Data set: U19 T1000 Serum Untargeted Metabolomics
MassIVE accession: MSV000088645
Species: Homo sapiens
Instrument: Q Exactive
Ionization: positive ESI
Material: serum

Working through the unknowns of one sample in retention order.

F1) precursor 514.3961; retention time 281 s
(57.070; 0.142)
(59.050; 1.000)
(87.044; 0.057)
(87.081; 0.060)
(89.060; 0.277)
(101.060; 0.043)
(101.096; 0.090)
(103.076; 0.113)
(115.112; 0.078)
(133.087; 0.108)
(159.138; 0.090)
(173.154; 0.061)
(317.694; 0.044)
Tentative composition C25H56NO9+.
Peaks:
  57.070 C4H9+
  59.050 C3H7O+
  87.044 C4H7O2+
  87.081 C5H11O+
  89.060 C4H9O2+
  101.060 C5H9O2+
  101.096 C6H13O+
  103.076 C5H11O2+
  115.112 C7H15O+
  133.087 C6H13O3+
  159.138 C9H19O2+
  173.154 C10H21O2+

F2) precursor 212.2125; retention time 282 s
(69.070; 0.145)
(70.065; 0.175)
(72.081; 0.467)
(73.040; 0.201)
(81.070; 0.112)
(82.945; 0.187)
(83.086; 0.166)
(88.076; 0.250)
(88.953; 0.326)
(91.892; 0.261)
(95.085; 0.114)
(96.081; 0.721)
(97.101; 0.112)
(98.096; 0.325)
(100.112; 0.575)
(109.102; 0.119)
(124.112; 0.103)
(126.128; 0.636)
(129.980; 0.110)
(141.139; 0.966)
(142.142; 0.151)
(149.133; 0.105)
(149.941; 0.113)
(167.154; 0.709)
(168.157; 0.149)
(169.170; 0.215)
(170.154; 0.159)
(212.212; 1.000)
C12H26N3+; most likely C12H25N3 as [M+H]+. No structure assigned.
Peaks:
  69.070 C5H9+
  70.065 C4H8N+
  72.081 C4H10N+
  81.070 C6H9+
  83.086 C6H11+
  95.085 C7H11+
  96.081 C6H10N+
  97.101 C7H13+
  98.096 C6H12N+
  100.112 C6H14N+
  109.102 C8H13+
  124.112 C8H14N+
  126.128 C8H16N+
  141.139 C8H17N2+
  167.154 C10H19N2+
  169.170 C10H21N2+
  212.212 precursor

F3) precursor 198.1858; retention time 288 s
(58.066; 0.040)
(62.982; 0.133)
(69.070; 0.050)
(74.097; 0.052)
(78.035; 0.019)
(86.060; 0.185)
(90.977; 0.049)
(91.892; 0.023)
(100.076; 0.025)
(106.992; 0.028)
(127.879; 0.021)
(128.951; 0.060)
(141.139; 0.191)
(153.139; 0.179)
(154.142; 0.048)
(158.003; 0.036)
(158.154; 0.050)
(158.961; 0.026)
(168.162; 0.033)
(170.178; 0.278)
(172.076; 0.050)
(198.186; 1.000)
Tentative composition C12H24NO+. The call may need more than this one scan.

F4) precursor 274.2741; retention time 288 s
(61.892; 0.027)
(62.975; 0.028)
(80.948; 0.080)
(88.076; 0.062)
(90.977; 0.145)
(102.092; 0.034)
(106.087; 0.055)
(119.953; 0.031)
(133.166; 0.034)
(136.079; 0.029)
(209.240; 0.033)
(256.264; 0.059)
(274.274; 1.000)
Ion formula C16H36NO2+; adduct and structure open.

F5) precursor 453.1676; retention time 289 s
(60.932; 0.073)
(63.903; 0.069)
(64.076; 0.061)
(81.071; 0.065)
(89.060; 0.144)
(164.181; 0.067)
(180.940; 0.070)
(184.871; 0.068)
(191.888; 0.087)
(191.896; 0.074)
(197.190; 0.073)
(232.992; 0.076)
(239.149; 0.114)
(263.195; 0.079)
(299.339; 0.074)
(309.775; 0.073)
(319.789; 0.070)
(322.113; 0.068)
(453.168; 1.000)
Tentative composition C24H30KO6+. A better scan would help confirm this.

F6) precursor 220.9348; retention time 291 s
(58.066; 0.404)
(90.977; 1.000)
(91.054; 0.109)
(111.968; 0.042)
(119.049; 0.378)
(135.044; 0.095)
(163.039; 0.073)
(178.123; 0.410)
No confident match or formula.

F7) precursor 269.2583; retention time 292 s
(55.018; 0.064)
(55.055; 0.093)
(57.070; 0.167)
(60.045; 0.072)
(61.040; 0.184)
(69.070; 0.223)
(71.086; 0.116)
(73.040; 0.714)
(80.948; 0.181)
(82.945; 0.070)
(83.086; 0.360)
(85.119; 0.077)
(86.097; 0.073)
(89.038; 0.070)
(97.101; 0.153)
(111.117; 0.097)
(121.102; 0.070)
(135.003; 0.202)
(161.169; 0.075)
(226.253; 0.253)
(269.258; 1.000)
C16H33N2O+; most likely C16H32N2O as [M+H]+. No structure assigned.
Peaks:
  55.018 C3H3O+
  55.055 C4H7+
  57.070 C4H9+
  60.045 C2H6NO+
  69.070 C5H9+
  71.086 C5H11+
  73.040 C2H5N2O+
  83.086 C6H11+
  86.097 C5H12N+
  89.038 C7H5+
  97.101 C7H13+
  111.117 C8H15+
  121.102 C9H13+
  226.253 C15H32N+
  269.258 precursor

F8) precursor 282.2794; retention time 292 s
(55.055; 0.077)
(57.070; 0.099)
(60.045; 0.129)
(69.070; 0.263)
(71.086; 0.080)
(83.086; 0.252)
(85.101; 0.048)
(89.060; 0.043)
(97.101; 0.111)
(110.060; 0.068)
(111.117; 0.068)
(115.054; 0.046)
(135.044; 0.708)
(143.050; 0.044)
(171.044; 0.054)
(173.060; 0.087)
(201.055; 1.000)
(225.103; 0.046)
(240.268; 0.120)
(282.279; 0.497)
Ion formula C18H36NO+; adduct and structure open. Some main peaks are unassigned, so the spectrum may be mixed.

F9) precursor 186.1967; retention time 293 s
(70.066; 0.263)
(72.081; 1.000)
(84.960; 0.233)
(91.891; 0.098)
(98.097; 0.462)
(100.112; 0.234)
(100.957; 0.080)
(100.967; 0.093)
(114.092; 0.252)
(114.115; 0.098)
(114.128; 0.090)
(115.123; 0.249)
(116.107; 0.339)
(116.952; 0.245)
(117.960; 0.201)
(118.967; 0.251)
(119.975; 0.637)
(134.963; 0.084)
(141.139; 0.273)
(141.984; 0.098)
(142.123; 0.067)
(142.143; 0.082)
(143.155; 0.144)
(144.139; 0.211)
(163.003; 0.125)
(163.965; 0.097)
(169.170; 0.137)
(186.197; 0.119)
C10H24N3+; most likely C10H23N3 as [M+H]+. No structure assigned.
Peaks:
  70.066 C4H8N+
  72.081 C4H10N+
  98.097 C6H12N+
  100.112 C6H14N+
  114.128 C7H16N+
  115.123 C6H15N2+
  141.139 C8H17N2+
  143.155 C8H19N2+
  169.170 C10H21N2+
  186.197 precursor

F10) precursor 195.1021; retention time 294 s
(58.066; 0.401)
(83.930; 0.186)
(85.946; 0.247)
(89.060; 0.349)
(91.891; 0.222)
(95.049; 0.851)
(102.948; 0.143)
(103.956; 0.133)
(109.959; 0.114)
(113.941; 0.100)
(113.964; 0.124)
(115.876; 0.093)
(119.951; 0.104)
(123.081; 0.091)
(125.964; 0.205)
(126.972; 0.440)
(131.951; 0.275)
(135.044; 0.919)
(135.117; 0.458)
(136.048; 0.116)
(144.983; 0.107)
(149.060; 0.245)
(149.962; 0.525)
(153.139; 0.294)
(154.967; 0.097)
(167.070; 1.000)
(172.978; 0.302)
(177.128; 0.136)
C11H15O3+; most likely C11H14O3 as [M+H]+. No structure assigned.

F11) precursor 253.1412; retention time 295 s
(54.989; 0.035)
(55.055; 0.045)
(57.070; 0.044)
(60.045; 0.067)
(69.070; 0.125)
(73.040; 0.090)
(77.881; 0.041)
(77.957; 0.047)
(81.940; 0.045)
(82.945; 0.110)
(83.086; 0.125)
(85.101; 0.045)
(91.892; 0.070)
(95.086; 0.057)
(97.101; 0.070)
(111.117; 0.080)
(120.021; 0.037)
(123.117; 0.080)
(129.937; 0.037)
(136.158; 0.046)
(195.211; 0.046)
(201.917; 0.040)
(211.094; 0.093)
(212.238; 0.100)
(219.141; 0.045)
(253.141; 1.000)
Tentative composition C12H22NaO4+. A better scan would help confirm this.

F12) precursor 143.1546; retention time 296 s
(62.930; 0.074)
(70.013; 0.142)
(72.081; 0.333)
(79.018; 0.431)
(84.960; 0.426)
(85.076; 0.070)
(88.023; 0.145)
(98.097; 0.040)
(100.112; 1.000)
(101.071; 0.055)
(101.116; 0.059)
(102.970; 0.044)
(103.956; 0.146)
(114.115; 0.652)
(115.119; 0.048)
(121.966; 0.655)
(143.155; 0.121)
C8H19N2+; most likely C8H18N2 as [M+H]+. No structure assigned.
Peaks:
  72.081 C4H10N+
  85.076 C4H9N2+
  98.097 C6H12N+
  100.112 C6H14N+
  143.155 precursor

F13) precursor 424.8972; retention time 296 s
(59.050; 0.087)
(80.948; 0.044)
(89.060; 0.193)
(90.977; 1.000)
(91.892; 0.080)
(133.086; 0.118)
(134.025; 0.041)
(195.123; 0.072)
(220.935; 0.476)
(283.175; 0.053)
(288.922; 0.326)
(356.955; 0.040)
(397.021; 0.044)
Fragments with one fitting formula: 133.086 C6H13O3+, 89.060 C4H9O2+, 59.050 C3H7O+. Commonly read as 89.060 (polyethylene glycol unit), though other structures fit.

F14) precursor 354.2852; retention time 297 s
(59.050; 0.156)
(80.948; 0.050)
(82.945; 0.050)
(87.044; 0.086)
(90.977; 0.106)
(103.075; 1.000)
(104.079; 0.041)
[M+NH4]+ of C17H36O6; best candidate, uncertain: CCCCOCCOCCOCOCCOCCOCCCC.
Peaks:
  59.050 C3H7O+
  87.044 C4H7O2+
  103.075 C5H11O2+
Possible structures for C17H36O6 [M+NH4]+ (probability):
  CCCCOCCOCCOCOCCOCCOCCCC (0.60)
  other (0.40)

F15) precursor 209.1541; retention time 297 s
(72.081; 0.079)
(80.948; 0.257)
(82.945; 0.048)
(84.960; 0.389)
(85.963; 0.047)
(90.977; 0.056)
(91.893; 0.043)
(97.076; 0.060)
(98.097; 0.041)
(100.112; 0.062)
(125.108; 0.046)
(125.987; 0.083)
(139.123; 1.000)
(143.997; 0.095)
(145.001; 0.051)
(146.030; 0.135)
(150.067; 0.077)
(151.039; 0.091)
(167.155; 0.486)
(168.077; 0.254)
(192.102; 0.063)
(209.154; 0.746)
Tentative composition C13H21O2+. The call may need more than this one scan. Some main peaks are unassigned, so the spectrum may be mixed.

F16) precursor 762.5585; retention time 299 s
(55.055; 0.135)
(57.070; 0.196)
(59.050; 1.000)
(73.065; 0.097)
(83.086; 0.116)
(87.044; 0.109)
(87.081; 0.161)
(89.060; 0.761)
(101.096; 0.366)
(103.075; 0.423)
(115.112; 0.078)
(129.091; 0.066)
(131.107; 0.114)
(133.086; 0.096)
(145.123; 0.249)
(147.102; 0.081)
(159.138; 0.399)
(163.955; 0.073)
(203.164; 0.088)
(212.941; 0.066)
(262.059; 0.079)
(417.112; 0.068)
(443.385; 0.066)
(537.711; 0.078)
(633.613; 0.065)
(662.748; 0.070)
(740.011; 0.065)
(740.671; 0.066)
Tentative composition C37H80NO14+. Likely class: Organooxygen compounds.
Peaks:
  55.055 C4H7+
  57.070 C4H9+
  59.050 C3H7O+
  73.065 C4H9O+
  83.086 C6H11+
  87.044 C4H7O2+
  87.081 C5H11O+
  89.060 C4H9O2+
  101.096 C6H13O+
  103.075 C5H11O2+
  115.112 C7H15O+
  129.091 C7H13O2+
  131.107 C7H15O2+
  133.086 C6H13O3+
  145.123 C8H17O2+
  147.102 C7H15O3+
  159.138 C9H19O2+
  203.164 C11H23O3+

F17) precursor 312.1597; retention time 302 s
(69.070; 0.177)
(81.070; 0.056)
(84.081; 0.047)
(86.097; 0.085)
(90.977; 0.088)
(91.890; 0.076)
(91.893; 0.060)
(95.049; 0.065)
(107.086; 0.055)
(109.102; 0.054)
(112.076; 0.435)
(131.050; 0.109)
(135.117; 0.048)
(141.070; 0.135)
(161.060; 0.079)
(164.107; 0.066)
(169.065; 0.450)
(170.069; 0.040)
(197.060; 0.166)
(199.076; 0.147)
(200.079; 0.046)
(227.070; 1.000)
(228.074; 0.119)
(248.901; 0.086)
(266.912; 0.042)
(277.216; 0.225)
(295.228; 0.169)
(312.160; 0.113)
[M+H]+ of C19H21NO3; best candidate, uncertain: Piperettine, O=C(C=CC=CC=Cc1ccc2c(c1)OCO2)N1CCCCC1. Likely class: Benzodioxoles.
Peaks:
  69.070 C5H9+
  81.070 C6H9+
  84.081 C5H10N+
  86.097 C5H12N+
  95.049 C6H7O+
  107.086 C8H11+
  109.102 C8H13+
  112.076 C6H10NO+
  131.050 C9H7O+
  135.117 C10H15+
  141.070 C11H9+
  161.060 C10H9O2+
  164.107 C10H14NO+
  169.065 C12H9O+
  197.060 C13H9O2+
  199.076 C13H11O2+
  227.070 C14H11O3+
  312.160 precursor
Possible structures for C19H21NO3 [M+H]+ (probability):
  Piperettine, O=C(C=CC=CC=Cc1ccc2c(c1)OCO2)N1CCCCC1 (0.70)
  other (0.30)

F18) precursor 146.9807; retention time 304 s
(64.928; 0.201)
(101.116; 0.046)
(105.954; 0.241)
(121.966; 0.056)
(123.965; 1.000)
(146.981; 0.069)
Reads as inorganic or metal-containing ion.

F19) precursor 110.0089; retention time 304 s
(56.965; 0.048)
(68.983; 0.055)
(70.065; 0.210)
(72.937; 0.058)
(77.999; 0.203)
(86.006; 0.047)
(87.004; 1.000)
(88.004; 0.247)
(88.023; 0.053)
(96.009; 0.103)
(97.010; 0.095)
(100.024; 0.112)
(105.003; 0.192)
Probably not a sample metabolite as such: magnesium adduct ion, MgC3H4NO2+.
